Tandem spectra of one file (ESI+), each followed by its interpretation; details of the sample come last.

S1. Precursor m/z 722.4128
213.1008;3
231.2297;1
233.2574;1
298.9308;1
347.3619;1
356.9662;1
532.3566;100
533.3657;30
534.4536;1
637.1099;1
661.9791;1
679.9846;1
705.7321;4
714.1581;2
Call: Tentatively Antioxidant TH-1790, Cc1cc(C(C)(C)C)c(O)c(C)c1Cn1c(=O)n(Cc2c(C)cc(C(C)(C)C)c(O)c2C)c(=O)n(Cc2c(C)cc(C(C)(C)C)c(O)c2C)c1=O (C42H57N3O6, [M+Na]+). Class: Benzene and substituted derivatives. This scan alone may not settle the call. Observed at 1810 s.
Fragment ions: m/z 532.3566 C38H46NO+
Ranked candidates for C42H57N3O6 [M+Na]+: Antioxidant TH-1790, Cc1cc(C(C)(C)C)c(O)c(C)c1Cn1c(=O)n(Cc2c(C)cc(C(C)(C)C)c(O)c2C)c(=O)n(Cc2c(C)cc(C(C)(C)C)c(O)c2C)c1=O (0.53); CCc1cc(Cn2c(=O)n(Cc3cc(CC)c(O)c(C(C)(C)C)c3)c(=O)n(Cc3cc(CC)c(O)c(C(C)(C)C)c3)c2=O)cc(C(C)(C)C)c1O (0.03); CC(C)c1cc(Cn2c(=O)n(Cc3cc(C(C)C)c(O)c(C(C)C)c3)c(=O)n(Cc3cc(C(C)C)c(O)c(C(C)C)c3)c2=O)cc(C(C)C)c1O (0.03); not listed (0.41)

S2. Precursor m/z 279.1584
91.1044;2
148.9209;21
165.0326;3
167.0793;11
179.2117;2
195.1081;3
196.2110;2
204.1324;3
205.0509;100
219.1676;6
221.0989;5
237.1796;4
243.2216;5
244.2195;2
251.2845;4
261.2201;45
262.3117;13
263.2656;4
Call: Tentative composition C16H23O4+. Much of the strong signal is not assigned to this ion. Observed at 1811 s.

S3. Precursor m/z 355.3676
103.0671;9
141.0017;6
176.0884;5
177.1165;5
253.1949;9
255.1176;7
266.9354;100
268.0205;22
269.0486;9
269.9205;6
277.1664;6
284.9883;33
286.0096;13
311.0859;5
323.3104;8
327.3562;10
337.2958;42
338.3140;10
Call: Likely siloxane background ion. This scan alone may not settle the call. Observed at 1812 s.

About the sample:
Organism or sample type: Homo sapiens
Instrument: LTQ Orbitrap Velos
Preparation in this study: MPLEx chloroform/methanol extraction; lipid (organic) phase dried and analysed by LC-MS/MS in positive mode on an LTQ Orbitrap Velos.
Material: Calu-3 2B4 cells
Treatment: MERS-CoV delta35 mutant infection
Method: lipidomics, positive mode
Time: 3 hours
Dataset: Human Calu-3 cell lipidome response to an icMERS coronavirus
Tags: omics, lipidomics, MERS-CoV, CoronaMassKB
